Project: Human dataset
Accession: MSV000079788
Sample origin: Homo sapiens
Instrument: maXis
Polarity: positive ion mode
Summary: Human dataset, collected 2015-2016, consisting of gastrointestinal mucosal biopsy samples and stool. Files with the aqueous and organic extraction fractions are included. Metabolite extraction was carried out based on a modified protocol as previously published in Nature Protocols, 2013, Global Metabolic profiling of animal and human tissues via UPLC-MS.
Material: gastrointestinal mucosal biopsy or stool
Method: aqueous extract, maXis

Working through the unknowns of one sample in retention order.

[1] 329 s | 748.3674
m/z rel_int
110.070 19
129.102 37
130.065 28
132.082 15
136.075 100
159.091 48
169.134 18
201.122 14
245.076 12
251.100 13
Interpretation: Fragments with one fitting formula: 169.134 C9H17N2O+, 159.091 C10H11N2+, 132.082 C9H10N+, 130.065 C9H8N+. Commonly read as 159.091 (tryptophan immonium), 130.065 (indole methylene), though other structures fit.

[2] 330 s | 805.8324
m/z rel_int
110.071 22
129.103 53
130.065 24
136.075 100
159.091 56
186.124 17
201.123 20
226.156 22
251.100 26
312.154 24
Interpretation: Fragments with one fitting formula: 159.091 C10H11N2+, 130.065 C9H8N+. Commonly read as 159.091 (tryptophan immonium), 130.065 (indole methylene), though other structures fit.

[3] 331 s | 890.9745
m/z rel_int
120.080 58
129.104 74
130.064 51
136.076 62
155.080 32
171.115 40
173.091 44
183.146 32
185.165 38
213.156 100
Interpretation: Fragments with one fitting formula: 173.091 C7H13N2O3+.

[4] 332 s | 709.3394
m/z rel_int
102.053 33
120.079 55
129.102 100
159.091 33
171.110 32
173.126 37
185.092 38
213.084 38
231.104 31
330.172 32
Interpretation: Fragments with one fitting formula: 159.091 C10H11N2+. Commonly read as 159.091 (tryptophan immonium), though other structures fit.

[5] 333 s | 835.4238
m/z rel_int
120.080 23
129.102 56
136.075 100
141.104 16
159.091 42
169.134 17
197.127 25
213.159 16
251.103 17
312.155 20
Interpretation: Fragments with one fitting formula: 169.134 C9H17N2O+.

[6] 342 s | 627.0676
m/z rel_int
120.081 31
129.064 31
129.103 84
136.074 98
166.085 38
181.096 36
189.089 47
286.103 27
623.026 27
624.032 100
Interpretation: Unknown.

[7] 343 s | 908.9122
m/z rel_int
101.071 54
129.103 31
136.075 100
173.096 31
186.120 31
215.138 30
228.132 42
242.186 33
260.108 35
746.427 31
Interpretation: Fragments with one fitting formula: 101.071 C4H9N2O+.

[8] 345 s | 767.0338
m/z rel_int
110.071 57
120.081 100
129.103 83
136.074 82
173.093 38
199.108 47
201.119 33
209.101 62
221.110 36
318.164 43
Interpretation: No annotation.

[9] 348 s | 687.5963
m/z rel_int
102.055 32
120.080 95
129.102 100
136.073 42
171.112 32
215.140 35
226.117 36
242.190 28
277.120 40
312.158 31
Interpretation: Fragments with one fitting formula: 102.055 C4H8NO2+.

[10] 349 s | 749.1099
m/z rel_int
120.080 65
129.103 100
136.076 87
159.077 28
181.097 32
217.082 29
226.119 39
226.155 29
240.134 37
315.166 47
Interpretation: Unassigned.

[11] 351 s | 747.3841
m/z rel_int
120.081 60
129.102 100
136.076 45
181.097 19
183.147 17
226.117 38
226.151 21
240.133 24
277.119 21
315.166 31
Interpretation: Fragments with one fitting formula: 136.076 C8H10NO+. Commonly read as 136.076 (tyrosine immonium), though other structures fit.

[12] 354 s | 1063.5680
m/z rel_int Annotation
120.080 70
129.101 100
136.073 42
233.128 37 C13H17N2O2+
244.127 49
261.122 47 C14H17N2O3+
315.165 99
587.288 41
643.360 90
644.360 69
Interpretation: Tentatively Angiotensin ii, CCC(C)C(NC(=O)C(Cc1ccc(O)cc1)NC(=O)C(NC(=O)C(CCCNC(=N)N)NC(=O)C(N)CC(=O)O)C(C)C)C(=O)NC(Cc1cnc[nH]1)C(=O)N1CCCC1C(=O)NC(Cc1ccccc1)C(=O)O or a related isomer (C50H71N13O12, [M+NH4]+).
Possible structures for C50H71N13O12 [M+NH4]+ (probability): Angiotensin ii, CCC(C)C(NC(=O)C(Cc1ccc(O)cc1)NC(=O)C(NC(=O)C(CCCNC(=N)N)NC(=O)C(N)CC(=O)O)C(C)C)C(=O)NC(Cc1cnc[nH]1)C(=O)N1CCCC1C(=O)NC(Cc1ccccc1)C(=O)O 0.34; not listed 0.66

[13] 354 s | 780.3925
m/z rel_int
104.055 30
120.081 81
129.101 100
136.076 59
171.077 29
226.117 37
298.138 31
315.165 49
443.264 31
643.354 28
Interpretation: Not annotated.

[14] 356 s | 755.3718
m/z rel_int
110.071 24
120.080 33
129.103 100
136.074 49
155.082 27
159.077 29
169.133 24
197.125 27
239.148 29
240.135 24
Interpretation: No confident match or formula.

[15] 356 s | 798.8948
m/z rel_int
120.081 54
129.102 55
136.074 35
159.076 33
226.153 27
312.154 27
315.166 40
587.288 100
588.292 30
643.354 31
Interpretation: No confident match or formula.
